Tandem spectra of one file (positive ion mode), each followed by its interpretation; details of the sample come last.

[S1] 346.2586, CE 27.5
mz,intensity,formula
67.0550,16,C5H7+
70.0407,100,
79.0549,12,C6H7+
81.0706,15,C6H9+
91.0547,13,C7H7+
93.0704,12,C7H9+
95.0495,10,C6H7O+
98.9758,18,
107.0857,9,C8H11+
116.9862,17,
134.9969,8,
177.0071,14,
191.0231,9,
275.2011,9,C18H27O2+ (loss of H9NO3)
Ion C18H36NO5+, likely [M+NH4]+ of C18H32O5; structure open.

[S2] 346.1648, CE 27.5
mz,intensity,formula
107.0495,100,C7H7O+
Ion formula probably C19H24NO5+.

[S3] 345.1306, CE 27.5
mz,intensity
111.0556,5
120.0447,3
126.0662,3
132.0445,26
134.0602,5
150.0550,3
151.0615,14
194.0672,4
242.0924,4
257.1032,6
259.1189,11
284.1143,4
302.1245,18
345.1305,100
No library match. No confident formula. By mass alone: 151.0615 C6H7N4O+, 150.0550 C8H8NO2+, 126.0662 C5H8N3O+, 111.0556 C5H7N2O+.

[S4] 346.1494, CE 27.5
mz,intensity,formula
69.0342,17,C4H5O+
70.0660,14,
85.0290,73,C4H5O2+
97.0288,25,C5H5O2+
107.0495,100,C7H7O+
108.0528,11,
127.0391,20,C6H7O3+
133.0608,45,
145.0493,25,C6H9O4+
148.0755,11,
149.0596,22,C9H9O2+
166.0865,20,C9H12NO2+
184.0964,19,C9H14NO3+
301.1258,36,
Tentatively O=C(O)CCc1ccc(OC2OC(CO)C(O)C(O)C2O)cc1 or a related isomer (C15H20O8, [M+NH4]+). Likely class: Organooxygen compounds.
Chance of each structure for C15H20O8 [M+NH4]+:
- O=C(O)CCc1ccc(OC2OC(CO)C(O)C(O)C2O)cc1 (0.59)
- COC(=O)Cc1ccc(OC2OC(CO)C(O)C(O)C2O)cc1 (0.04)
- other (0.37)

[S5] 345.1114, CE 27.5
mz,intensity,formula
70.0658,4,C4H8N+
84.0449,12,C4H6NO+
92.0170,17,C2H6NOS+
96.0449,5,C5H6NO+
107.0495,51,C7H7O+
110.0273,100,C2H8NO2S+
132.0443,7,C8H6NO+
147.0437,4,C9H7O2+
148.0480,5,
176.0372,5,
216.0686,5,C9H14NO3S+
222.0430,7,C7H12NO5S+
239.0695,15,C7H15N2O5S+
302.1243,5,
Ion C14H21N2O6S+, likely [M+H]+ of C14H20N2O6S; structure open.

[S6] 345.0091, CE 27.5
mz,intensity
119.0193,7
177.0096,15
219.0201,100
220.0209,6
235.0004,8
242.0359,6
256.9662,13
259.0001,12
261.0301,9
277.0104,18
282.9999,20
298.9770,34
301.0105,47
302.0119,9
Likely metal adduct ion.

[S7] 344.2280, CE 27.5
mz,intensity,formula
55.0550,13,C4H7+
56.0503,11,
70.0659,62,
72.0816,54,
84.0451,21,
84.0814,42,
86.0970,60,
89.0603,100,C4H9O2+
110.0718,9,
129.1024,27,
133.0861,60,C6H13O3+
142.0325,19,
177.1124,18,C8H17O4+
327.2013,19,C14H31O8+ (loss of NH3)
Ion formula probably C14H34NO8+. The call may need more than this one scan.

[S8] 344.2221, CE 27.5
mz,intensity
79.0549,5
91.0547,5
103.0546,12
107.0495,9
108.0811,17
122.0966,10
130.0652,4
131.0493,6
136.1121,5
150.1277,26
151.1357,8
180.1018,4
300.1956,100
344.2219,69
Ion formula C21H30NO3+; adduct and structure open.

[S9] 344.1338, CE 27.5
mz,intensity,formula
69.0342,3,
85.0290,17,C4H5O2+
91.0547,6,C7H7+
107.0494,4,
119.0493,19,C8H7O+
145.0492,4,
147.0439,100,C9H7O2+
165.0546,45,C9H9O3+
Tentatively Coumaroyl Hexoside, O=C(C=Cc1ccc(O)cc1)OC1OC(CO)C(O)C(O)C1O or a related isomer (C15H18O8, [M+NH4]+). Likely class: Cinnamic acids and derivatives.
Chance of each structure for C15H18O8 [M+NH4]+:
- Coumaroyl Hexoside, O=C(C=Cc1ccc(O)cc1)OC1OC(CO)C(O)C(O)C1O (0.55)
- O=C(C=Cc1ccccc1O)OC1OC(CO)C(O)C(O)C1O (0.05)
- O=C(C=Cc1ccc(O)cc1)OCC1OC(O)C(O)C(O)C1O (0.04)
- O=C(O)C=Cc1ccc(OC2OC(CO)C(O)C(O)C2O)cc1 (0.04)
- other (0.32)

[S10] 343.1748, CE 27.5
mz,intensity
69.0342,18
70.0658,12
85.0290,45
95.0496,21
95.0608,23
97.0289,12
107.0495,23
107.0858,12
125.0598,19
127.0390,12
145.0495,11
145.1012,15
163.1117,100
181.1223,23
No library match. No confident formula. Losses from the precursor: C6H10O5 to 181.1223, C6H12O6 to 163.1117. By mass alone: 163.1117 C11H15O+, 145.1012 C11H13+, 127.0390 C6H7O3+, 125.0598 C7H9O2+, 107.0858 C8H11+, 107.0495 C7H7O+, 97.0289 C5H5O2+, 95.0608 C5H7N2+, 95.0496 C6H7O+, 85.0290 C4H5O2+, 70.0658 C4H8N+.

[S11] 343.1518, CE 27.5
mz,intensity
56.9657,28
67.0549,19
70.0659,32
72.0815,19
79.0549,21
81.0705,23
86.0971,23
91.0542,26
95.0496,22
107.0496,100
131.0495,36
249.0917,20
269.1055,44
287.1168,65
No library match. No confident formula. By mass alone: 107.0496 C7H7O+, 95.0496 C6H7O+, 91.0542 C7H7+, 86.0971 C5H12N+, 81.0705 C6H9+, 79.0549 C6H7+, 72.0815 C4H10N+, 67.0549 C5H7+. Commonly read as 91.0542 (benzyl or tropylium), though other structures fit.

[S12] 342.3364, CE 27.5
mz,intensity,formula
57.0708,22,C4H9+
62.0609,3,
67.0549,3,
69.0706,4,C5H9+
71.0863,12,C5H11+
81.0705,4,C6H9+
85.1017,5,C6H13+
95.0860,5,C7H11+
174.1856,4,
230.2485,3,
283.2630,100,C18H35O2+ (loss of C3H9N)
284.2673,4,
342.3360,31,C21H44NO2+ precursor
Likely hexadecanoylcholine, CCCCCCCCCCCCCCCC(=O)OCC[N+](C)(C)C or a close isomer (C21H44NO2, [M]+). Likely class: Organonitrogen compounds.
Chance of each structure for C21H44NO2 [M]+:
- hexadecanoylcholine, CCCCCCCCCCCCCCCC(=O)OCC[N+](C)(C)C (0.71)
- other (0.29)

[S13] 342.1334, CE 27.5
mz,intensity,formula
69.0343,12,C4H5O+
87.0446,16,C4H7O2+
148.0392,3,
256.0967,100,C15H14NO3+ (loss of C4H6O2)
296.1279,6,
324.1229,26,
342.1335,81,C19H20NO5+ precursor
Ion C19H20NO5+, likely [M+H]+ of C19H19NO5; structure open.

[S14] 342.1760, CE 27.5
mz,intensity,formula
70.0659,88,
72.0815,14,
81.0706,19,C6H9+
84.0449,9,
84.0814,23,
85.0290,14,C4H5O2+
86.0970,33,
99.0806,24,C6H11O+
107.0496,18,C7H7O+
109.0653,22,C7H9O+
110.0713,14,
117.0913,100,C6H13O2+
127.0754,44,C7H11O2+
163.0965,18,C7H15O4+
Ion formula probably C13H28NO9+.

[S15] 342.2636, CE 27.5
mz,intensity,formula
55.0551,32,C4H7+
57.0707,51,C4H9+
69.0706,100,C5H9+
79.0548,29,C6H7+
81.0705,30,C6H9+
97.1016,32,C7H13+
105.0703,28,C8H9+
107.0860,41,C8H11+
125.0962,30,C8H13O+
146.9762,23,
174.9712,48,
203.1273,31,
245.0495,72,
275.2000,34,
Ion C19H36NO4+, likely [M+NH4]+ of C19H32O4; structure open.

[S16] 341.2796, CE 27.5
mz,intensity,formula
55.0551,14,C4H7+
57.0707,6,C4H9+
69.0707,16,C5H9+
83.0861,10,C6H11+
87.0558,15,C3H7N2O+
97.1018,7,C7H13+
226.2527,18,C15H32N+
236.2374,26,C16H30N+
238.2517,7,
282.2430,29,C17H32NO2+ (loss of C2H5NO)
295.2745,19,C18H35N2O+ (loss of CH2O2)
296.2581,9,
324.2532,49,C19H34NO3+ (loss of NH3)
341.2799,100,C19H37N2O3+ precursor
Ion C19H37N2O3+, likely [M+H]+ of C19H36N2O3; structure open. Likely class: Carboxylic acids and derivatives.
Chance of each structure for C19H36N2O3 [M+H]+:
- CCCCCCC=CCCCCCCCNC(CC(N)=O)C(=O)O (in silico) (0.15)
- other (0.85)

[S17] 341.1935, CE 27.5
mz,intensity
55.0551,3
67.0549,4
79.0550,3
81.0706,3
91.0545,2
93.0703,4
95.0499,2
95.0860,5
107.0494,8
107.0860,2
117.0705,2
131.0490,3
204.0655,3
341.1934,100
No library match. No confident formula. By mass alone: 131.0490 C9H7O+, 117.0705 C9H9+, 107.0860 C8H11+, 107.0494 C7H7O+, 95.0860 C7H11+, 95.0499 C6H7O+, 93.0703 C7H9+, 91.0545 C7H7+, 81.0706 C6H9+, 67.0549 C5H7+. Commonly read as 91.0545 (benzyl or tropylium), though other structures fit.

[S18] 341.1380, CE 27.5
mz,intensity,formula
137.0596,100,C8H9O2+
175.0755,20,C11H11O2+
187.0753,33,C12H11O2+
204.0653,17,
211.0752,20,C14H11O2+
217.0856,18,C13H13O3+
227.0704,17,C14H11O3+
248.0825,24,
263.1066,20,C18H15O2+ (loss of C2H6O3)
270.0887,27,C16H14O4+•
271.0961,45,
291.1012,58,
323.1272,39,
341.1390,26,C20H21O5+ precursor
[M+H-H2O]+ of C20H22O6; best candidate, uncertain: pinoresinol, COc1cc(C2OCC3C(c4ccc(O)c(OC)c4)OCC23)ccc1O.
Chance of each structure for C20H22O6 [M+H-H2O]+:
- pinoresinol, COc1cc(C2OCC3C(c4ccc(O)c(OC)c4)OCC23)ccc1O (0.69)
- COc1cc(C2c3cc(O)c(OC)cc3CC3C(O)OCC23)ccc1O (0.08)
- COc1cc(C2c3cc(O)c(OC)cc3C(O)C3COCC23)ccc1O (0.07)
- other (0.16)

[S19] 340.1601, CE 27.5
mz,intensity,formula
69.0343,37,C4H5O+
81.0342,21,C5H5O+
85.0290,92,C4H5O2+
87.0082,44,C3H3O3+
95.0608,100,
97.0287,25,C5H5O2+
105.0186,67,C3H5O4+
107.0495,37,C7H7O+
109.0286,20,C6H5O2+
112.0872,28,
127.0391,60,C6H7O3+
145.0495,30,C6H9O4+
234.0970,36,C9H16NO6+
323.1972,20,
Ion formula C13H26NO9+; adduct and structure open.

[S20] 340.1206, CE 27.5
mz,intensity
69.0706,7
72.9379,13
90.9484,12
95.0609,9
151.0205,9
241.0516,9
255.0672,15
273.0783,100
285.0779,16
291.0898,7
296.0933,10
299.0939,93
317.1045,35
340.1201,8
Ion formula probably C19H19ClN3O+.

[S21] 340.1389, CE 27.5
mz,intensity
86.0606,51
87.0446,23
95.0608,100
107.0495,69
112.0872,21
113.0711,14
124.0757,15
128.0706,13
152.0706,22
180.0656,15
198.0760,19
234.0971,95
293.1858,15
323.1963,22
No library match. No confident formula. By mass alone: 152.0706 C8H10NO2+, 128.0706 C6H10NO2+, 124.0757 C7H10NO+, 113.0711 C5H9N2O+, 112.0872 C5H10N3+, 107.0495 C7H7O+, 95.0608 C5H7N2+, 87.0446 C4H7O2+, 86.0606 C4H8NO+.

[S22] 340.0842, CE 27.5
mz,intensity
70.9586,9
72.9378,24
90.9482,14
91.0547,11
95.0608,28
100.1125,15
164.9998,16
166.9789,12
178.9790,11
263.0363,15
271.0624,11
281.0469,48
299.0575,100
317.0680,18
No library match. No confident formula. By mass alone: 100.1125 C6H14N+, 95.0608 C5H7N2+, 91.0547 C7H7+.

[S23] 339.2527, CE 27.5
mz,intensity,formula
55.0550,20,C4H7+
57.0707,20,C4H9+
67.0550,24,C5H7+
69.0706,25,C5H9+
81.0705,37,C6H9+
85.1018,20,C6H13+
93.0703,17,C7H9+
95.0860,34,C7H11+
109.0650,32,C7H9O+
113.0964,19,C7H13O+
179.1429,54,C12H19O+
275.2366,20,
303.2317,53,
321.2421,100,
Ion C20H35O4+, likely [M+H]+ of C20H34O4; structure open.

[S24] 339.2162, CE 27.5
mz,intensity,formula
55.0550,35,C4H7+
67.0550,76,C5H7+
69.0706,40,C5H9+
79.0549,56,C6H7+
81.0707,100,C6H9+
82.0739,32,
93.0703,50,C7H9+
95.0859,62,C7H11+
105.0702,22,C8H9+
107.0859,25,C8H11+
109.0652,25,C7H9O+
135.1169,19,C10H15+
159.1164,22,C12H15+
289.1799,43,C18H25O3+ (loss of CH6O2)
Ion C19H31O5+, likely [M+H]+ of C19H30O5; structure open.
Chance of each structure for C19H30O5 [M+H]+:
- COCC1C(=O)OC1CCCCC(C)CC(C)=CC(C)=CC(=O)O (0.20)
- other (0.80)

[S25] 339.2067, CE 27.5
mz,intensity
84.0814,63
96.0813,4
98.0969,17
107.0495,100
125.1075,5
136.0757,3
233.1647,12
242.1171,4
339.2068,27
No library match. Formula candidates: C21H27N2O2+ 0.75. Top candidate: [M+H]+ of C21H26N2O2. Under C21H27N2O2+: fragment formulas: 233.1647 C14H21N2O+, 125.1075 C7H13N2+, 107.0495 C7H7O+, 98.0969 C6H12N+, 96.0813 C6H10N+, 84.0814 C5H10N+.

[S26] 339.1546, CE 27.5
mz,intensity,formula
69.0342,5,C4H5O+
72.0815,5,C4H10N+
84.0814,21,C5H10N+
91.0547,3,
98.0969,4,C6H12N+
107.0495,33,C7H7O+
145.0759,12,C9H9N2+
147.0916,9,C9H11N2+
159.0916,3,
191.0814,100,C10H11N2O2+
205.0970,54,C11H13N2O2+
233.1641,3,
307.1283,11,
339.1548,84,C16H23N2O6+ precursor
Ion formula probably C16H23N2O6+. The call may need more than this one scan.

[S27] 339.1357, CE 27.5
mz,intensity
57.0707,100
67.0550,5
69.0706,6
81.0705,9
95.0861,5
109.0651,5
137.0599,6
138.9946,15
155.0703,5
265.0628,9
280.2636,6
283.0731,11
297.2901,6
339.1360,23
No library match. No confident formula. Losses from the precursor: C4H8 to 283.0731. By mass alone: 155.0703 C8H11O3+, 109.0651 C7H9O+, 81.0705 C6H9+.

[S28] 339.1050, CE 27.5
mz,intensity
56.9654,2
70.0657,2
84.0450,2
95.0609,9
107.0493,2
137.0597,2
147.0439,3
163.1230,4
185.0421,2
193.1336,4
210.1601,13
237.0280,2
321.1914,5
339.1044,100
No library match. No confident formula. By mass alone: 107.0493 C7H7O+, 95.0609 C5H7N2+, 84.0450 C4H6NO+, 70.0657 C4H8N+. Commonly read as 70.0657 (proline immonium), though other structures fit.

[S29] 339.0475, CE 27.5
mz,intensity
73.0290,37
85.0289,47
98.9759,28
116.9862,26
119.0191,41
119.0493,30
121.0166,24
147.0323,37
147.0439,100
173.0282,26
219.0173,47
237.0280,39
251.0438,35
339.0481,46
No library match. No confident formula. By mass alone: 85.0289 C4H5O2+, 73.0290 C3H5O2+.

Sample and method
Study organism: Cucurbita moschata
Mass spectrometer: Q Exactive
Data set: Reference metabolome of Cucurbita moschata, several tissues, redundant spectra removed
